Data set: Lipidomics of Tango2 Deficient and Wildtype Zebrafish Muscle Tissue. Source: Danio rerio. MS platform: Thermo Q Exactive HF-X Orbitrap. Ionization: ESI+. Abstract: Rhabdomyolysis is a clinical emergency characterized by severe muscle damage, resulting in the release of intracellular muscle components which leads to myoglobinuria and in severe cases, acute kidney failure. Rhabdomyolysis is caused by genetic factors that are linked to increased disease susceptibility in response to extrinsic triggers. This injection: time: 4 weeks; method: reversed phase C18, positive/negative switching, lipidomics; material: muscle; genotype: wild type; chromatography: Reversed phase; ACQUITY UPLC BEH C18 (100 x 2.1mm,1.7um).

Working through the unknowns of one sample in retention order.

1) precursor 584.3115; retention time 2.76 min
# dominant [over 50%]
86.0971 [C5H12N+] 162.9559 [C2H5KO4P+] 525.2397 [C25H43KO7P+ loss of C3H9N]
# intermediate [10 to 50%]
104.1074 [C5H14NO+] 184.0736 215.1203 584.3135 [precursor]
# minor [up to 10%]
71.0735 81.0703 89.0603 133.0860 215.1451 301.6791 363.2895
Assignment: A weak lead: LPC 20:3, C28H52NO7P, [M+K]+. This ion alone may not settle the call. Confidence 0.55.

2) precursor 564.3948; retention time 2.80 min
# dominant [over 50%]
564.3953 [precursor]
# intermediate [10 to 50%]
70.0659 [C4H8N+] 81.0706 [C6H9+] 112.0875 [C5H10N3+] 157.1087 [C6H13N4O+] 275.1175 547.3687 [C30H51N4O3S+ loss of NH3]
# minor [up to 10%]
60.0564 69.0707 [C5H9+] 95.0861 [C7H11+] 140.0822 [C6H10N3O+] 184.0736 233.0959 292.1446
Assignment: Ion C30H54N5O3S+, likely [M+H]+ of C30H53N5O3S; structure open. Confidence 0.86.
Structure candidates for C30H53N5O3S [M+H]+, most likely first: COC(=O)C(CSCC=C(C)CCC=C(C)CCC=C(C)CCC=C(C)C)NC(=O)C(N)CCCN=C(N)N (in silico) 18%; none of these 82%

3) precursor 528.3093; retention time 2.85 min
# dominant [over 50%]
86.0970 [C5H12N+] 387.2897 [C25H39O3+ loss of C2H8NO4P]
# intermediate [10 to 50%]
67.0549 [C5H7+] 81.0706 [C6H9+] 93.0704 [C7H9+] 95.0863 [C7H11+] 104.1076 [C5H14NO+] 105.0701 [C8H9+] 119.0859 [C9H11+] 125.0001 [C2H6O4P+] 163.0162 [C5H8O4P+] 184.0739 [C5H15NO4P+] 469.2722 [C25H42O6P+ loss of C2H5NO]
# minor [up to 10%]
121.1015 [C9H13+]
Assignment: Tentative composition C27H47NO7P+. A better scan would help confirm this. Confidence 0.76.

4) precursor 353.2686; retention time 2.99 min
# dominant [over 50%]
261.2217 [C18H29O+ loss of C3H8O3]
# intermediate [10 to 50%]
67.0550 [C5H7+] 81.0705 [C6H9+] 95.0861 [C7H11+] 107.0861 [C8H11+] 109.1017 [C8H13+] 121.1016 [C9H13+] 123.1172 [C9H15+] 135.1170 [C10H15+] 149.1328 [C11H17+] 163.1480 [C12H19+ loss of C9H18O4] 173.1328 [C13H17+ loss of C8H20O4] 243.2110 [C18H27+ loss of C3H10O4] 353.2690 [precursor]
Assignment: A weak lead: MG 18:3, C21H36O4, [M+H]+. Confidence 0.57.

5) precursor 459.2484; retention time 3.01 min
# dominant [over 50%]
146.9819 [C2H5NaO4P+] 313.2740 [C19H37O3+ loss of C2H4NaO4P]
# intermediate [10 to 50%]
57.0707 [C4H9+] 459.2487 [precursor]
# minor [up to 10%]
57.0342 71.0862 [C5H11+] 81.0705 [C6H9+] 83.0861 [C6H11+] 85.1018 [C6H13+] 95.0861 [C7H11+] 109.1016 [C8H13+] 257.2478
Assignment: Tentative composition C21H41NaO7P+. Likely class: Glycerophospholipids. Confidence 0.59.
Structure candidates for C21H41O7P [M+Na]+, most likely first: CCCCCCCCCCCCCCCC(=O)OCC(O)COP1(=O)OCCO1 (in silico) 12%; none of these 88%

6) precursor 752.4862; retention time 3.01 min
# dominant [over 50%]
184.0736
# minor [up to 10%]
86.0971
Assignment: Ranked ion formulas (unconfirmed): C41H71NO9P+, score 0.68. If right, neutral C41H70NO9P, [M+H]+. Assuming C41H71NO9P+: fragment formulas: 184.0736 C5H15NO4P+, 86.0971 C5H12N+.

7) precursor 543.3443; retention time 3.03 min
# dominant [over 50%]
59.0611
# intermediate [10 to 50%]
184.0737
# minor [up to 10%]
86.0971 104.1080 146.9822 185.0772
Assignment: Low-mass fragments fit 59.0611 C2H7N2+. Ranked ion formulas (unconfirmed): C31H47N2O6+, score 0.11.

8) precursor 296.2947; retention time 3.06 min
# dominant [over 50%]
296.2951 [precursor]
# minor [up to 10%]
56.0502 [C3H6N+] 57.0706 [C4H9+] 67.0548 [C5H7+] 69.0706 [C5H9+] 71.0862 [C5H11+] 81.0705 [C6H9+] 83.0862 [C6H11+] 85.1016 [C6H13+] 95.0862 [C7H11+] 97.1018 [C7H13+ loss of C12H25NO] 109.1015 [C8H13+ loss of C11H25NO] 266.2846 [C18H36N+ loss of CH2O] 278.2843
Assignment: A weak lead: SPB 19:1;O2, C19H39NO2, [M+H-H2O]+. Confidence 0.55.

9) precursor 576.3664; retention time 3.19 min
# dominant [over 50%]
104.1075 [C5H14NO+] 184.0736 [C5H15NO4P+]
# intermediate [10 to 50%]
86.0970 [C5H12N+] 576.3662 [precursor]
# minor [up to 10%]
60.0815 558.3561 [C29H53NO7P+ loss of H2O]
Assignment: Ion C29H55NO8P+, likely [M+H]+ of C29H54NO8P; structure open. Confidence 0.87.
Structure candidates for C29H54NO8P [M+H]+, most likely first: CCCCCc1cc(C)c(CCCCCCCCCCC(=O)OC(CO)COP(=O)([O-])OCC[N+](C)(C)C)o1 (in silico) 6%; CCCCCc1cc(C)c(CCCCCCCCCCC(=O)OCC(O)COP(=O)([O-])OCC[N+](C)(C)C)o1 (in silico) 5%; none of these 89%

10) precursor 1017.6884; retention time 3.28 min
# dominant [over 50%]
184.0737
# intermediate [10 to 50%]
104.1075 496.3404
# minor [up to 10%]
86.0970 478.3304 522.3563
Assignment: Low-mass fragments fit 104.1075 C5H14NO+, 86.0970 C5H12N+. Commonly read as 104.1075 (choline), though other structures fit.

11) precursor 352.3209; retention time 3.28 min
# dominant [over 50%]
81.0706 [C6H9+] 95.0861 [C7H11+] 109.1017 [C8H13+] 335.2947 [C22H39O2+ loss of NH3]
# intermediate [10 to 50%]
57.0707 [C4H9+] 67.0550 [C5H7+] 69.0706 [C5H9+] 71.0863 [C5H11+] 83.0862 [C6H11+] 97.1017 [C7H13+] 123.1172 [C9H15+] 137.1326 [C10H17+] 141.1274 [C9H17O+] 352.3224 [precursor]
Assignment: A weak lead: FA 22:3, C22H38O2, [M+NH4]+. Confidence 0.54.

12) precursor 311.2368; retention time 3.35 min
# dominant [over 50%]
311.2371 [precursor]
# intermediate [10 to 50%]
293.2267 [C22H29+ loss of H2O]
# minor [up to 10%]
157.1010 [C12H13+ loss of C10H18O] 171.1169 [C13H15+ loss of C9H16O] 185.1328 [C14H17+ loss of C8H14O] 199.1481 [C15H19+ loss of C7H12O] 209.1329 [C16H17+ loss of C6H14O] 211.1482 [C16H19+ loss of C6H12O] 213.1638 [C16H21+ loss of C6H10O] 223.1484 [C17H19+ loss of C5H12O] 225.1643 [C17H21+ loss of C5H10O] 227.1794 237.1638 267.2110 [C20H27+ loss of C2H4O]
Assignment: A weak lead: FA 22:6, C22H32O2, [M+H-H2O]+. Confidence 0.61.

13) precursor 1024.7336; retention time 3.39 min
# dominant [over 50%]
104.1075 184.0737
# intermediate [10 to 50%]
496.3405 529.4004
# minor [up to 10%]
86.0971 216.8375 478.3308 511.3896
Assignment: Low-mass fragments fit 104.1075 C5H14NO+, 86.0971 C5H12N+. Commonly read as 104.1075 (choline), though other structures fit.

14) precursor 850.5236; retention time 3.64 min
# dominant [over 50%]
184.0736 [C5H15NO4P+]
# minor [up to 10%]
86.0970 [C5H12N+]
Assignment: Tentative composition C46H77NO11P+. Confidence 0.82.

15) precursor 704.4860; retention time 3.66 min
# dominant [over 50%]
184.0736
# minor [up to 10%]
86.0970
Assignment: Ranked ion formulas (unconfirmed): C37H71NO9P+, score 0.86. If right, neutral C37H70NO9P, [M+H]+. Assuming C37H71NO9P+: main product ions: 184.0736 C5H15NO4P+, 86.0970 C5H12N+.

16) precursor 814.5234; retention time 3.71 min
# dominant [over 50%]
184.0736 [C5H15NO4P+]
# minor [up to 10%]
86.0970 [C5H12N+]
Assignment: Tentative composition C43H77NO11P+. Confidence 0.68.

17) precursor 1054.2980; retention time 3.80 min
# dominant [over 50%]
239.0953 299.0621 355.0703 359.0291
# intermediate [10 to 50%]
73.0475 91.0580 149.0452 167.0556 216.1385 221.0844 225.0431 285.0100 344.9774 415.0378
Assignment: Low-mass fragments fit 149.0452 C5H9O5+.

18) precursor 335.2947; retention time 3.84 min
# dominant [over 50%]
81.0706 [C6H9+] 95.0861 [C7H11+] 109.1017 [C8H13+] 295.1188 315.1256 335.2967 [precursor]
# intermediate [10 to 50%]
57.0706 [C4H9+] 67.0550 [C5H7+] 69.0706 [C5H9+] 83.0862 [C6H11+] 121.1016 [C9H13+] 123.1172 [C9H15+] 317.2844 [C22H37O+ loss of H2O] 333.1512
Assignment: Composition C22H39O2+; not identified further. Confidence 1.00.

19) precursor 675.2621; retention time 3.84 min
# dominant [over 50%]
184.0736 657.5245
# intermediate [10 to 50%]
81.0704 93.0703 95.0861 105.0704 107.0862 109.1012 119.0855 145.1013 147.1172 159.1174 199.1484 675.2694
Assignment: Low-mass fragments fit 159.1174 C12H15+, 147.1172 C11H15+, 145.1013 C11H13+, 119.0855 C9H11+, 109.1012 C8H13+, 107.0862 C8H11+, 105.0704 C8H9+, 95.0861 C7H11+, 93.0703 C7H9+, 81.0704 C6H9+.

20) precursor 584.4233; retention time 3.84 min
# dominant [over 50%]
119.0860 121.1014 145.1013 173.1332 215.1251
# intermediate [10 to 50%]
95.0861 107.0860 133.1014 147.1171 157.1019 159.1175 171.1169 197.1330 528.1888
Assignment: Low-mass fragments fit 173.1332 C13H17+, 171.1169 C13H15+, 159.1175 C12H15+, 157.1019 C12H13+, 147.1171 C11H15+, 145.1013 C11H13+, 133.1014 C10H13+, 121.1014 C9H13+, 119.0860 C9H11+, 107.0860 C8H11+, 95.0861 C7H11+.

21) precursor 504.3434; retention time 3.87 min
# dominant [over 50%]
104.1075 [C5H14NO+] 445.2697 [C21H43NaO6P+ loss of C3H9N]
# intermediate [10 to 50%]
86.0970 [C5H12N+] 504.3449 [precursor]
# minor [up to 10%]
125.0001 146.9820 [C2H5NaO4P+] 163.0156 167.0563 300.0632
Assignment: A weak lead: LPC O-16:0, C24H52NO6P, [M+Na]+. Confidence 0.62.

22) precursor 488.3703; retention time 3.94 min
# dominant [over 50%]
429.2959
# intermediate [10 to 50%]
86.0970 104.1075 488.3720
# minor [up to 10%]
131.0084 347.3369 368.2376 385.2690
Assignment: Low-mass fragments fit 104.1075 C5H14NO+, 86.0970 C5H12N+. Commonly read as 104.1075 (choline), though other structures fit.

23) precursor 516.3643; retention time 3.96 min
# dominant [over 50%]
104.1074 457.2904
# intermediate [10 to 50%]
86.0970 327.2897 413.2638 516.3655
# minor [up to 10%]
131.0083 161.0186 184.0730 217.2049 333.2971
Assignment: Low-mass fragments fit 104.1074 C5H14NO+, 86.0970 C5H12N+. Commonly read as 104.1074 (choline), though other structures fit.

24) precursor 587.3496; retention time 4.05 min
# dominant [over 50%]
587.3495 [precursor]
# minor [up to 10%]
59.0611 [C2H7N2+] 60.9221 89.0602 301.1196 457.2858 485.2817 [C26H42N2NaO3S+ loss of C5H10O2] 513.2777 [C27H42N2NaO4S+ loss of C4H10O] 531.2646 569.3404 [C31H50N2NaO4S+ loss of H2O]
Assignment: Ion C31H52N2NaO5S+, likely [M+Na]+ of C31H52N2O5S; structure open. Confidence 0.83.
Structure candidates for C31H52N2O5S [M+Na]+, most likely first: CCCCCC=CCC=CCC=CCC=CCCCC(=O)SCCNC(=O)CCNC(=O)C(O)C(C)(C)CO (in silico) 20%; none of these 80%

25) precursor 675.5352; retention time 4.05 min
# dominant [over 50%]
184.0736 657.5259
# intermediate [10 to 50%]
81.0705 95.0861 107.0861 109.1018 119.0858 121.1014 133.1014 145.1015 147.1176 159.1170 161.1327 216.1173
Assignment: Mass differences fit H2O to 657.5259. Ranked ion formulas (unconfirmed): C45H71O4+, score 0.74; C37H75N2O6S+, score 0.18. If right, neutral C45H70O4, [M+H]+. Assuming C45H71O4+: peaks explained: 657.5259 C45H69O3+, 161.1327 C12H17+, 159.1170 C12H15+, 147.1176 C11H15+, 145.1015 C11H13+, 133.1014 C10H13+, 121.1014 C9H13+, 119.0858 C9H11+, 109.1018 C8H13+, 107.0861 C8H11+, 95.0861 C7H11+, 81.0705 C6H9+.

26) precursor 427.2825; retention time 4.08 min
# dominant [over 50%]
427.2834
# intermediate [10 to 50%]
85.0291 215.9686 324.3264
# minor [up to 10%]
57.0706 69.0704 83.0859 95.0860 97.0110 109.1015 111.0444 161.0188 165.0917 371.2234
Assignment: Composition C25H40NaO4+; not identified further. This ion alone may not settle the call.

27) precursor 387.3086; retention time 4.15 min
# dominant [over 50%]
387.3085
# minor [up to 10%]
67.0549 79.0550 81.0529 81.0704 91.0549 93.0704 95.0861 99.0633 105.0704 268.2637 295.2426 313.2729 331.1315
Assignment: Low-mass fragments fit 105.0704 C8H9+, 95.0861 C7H11+, 93.0704 C7H9+, 91.0549 C7H7+, 81.0704 C6H9+, 79.0550 C6H7+, 67.0549 C5H7+.

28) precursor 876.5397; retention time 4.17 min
# dominant [over 50%]
184.0737 [C5H15NO4P+]
# minor [up to 10%]
86.0971 [C5H12N+] 125.0001
Assignment: Tentative composition C48H79NO11P+. A better scan would help confirm this. Confidence 0.80.

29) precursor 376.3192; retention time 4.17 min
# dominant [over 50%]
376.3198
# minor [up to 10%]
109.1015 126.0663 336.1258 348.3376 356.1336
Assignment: Composition C22H43NNaO2+; not identified further. This ion alone may not settle the call.
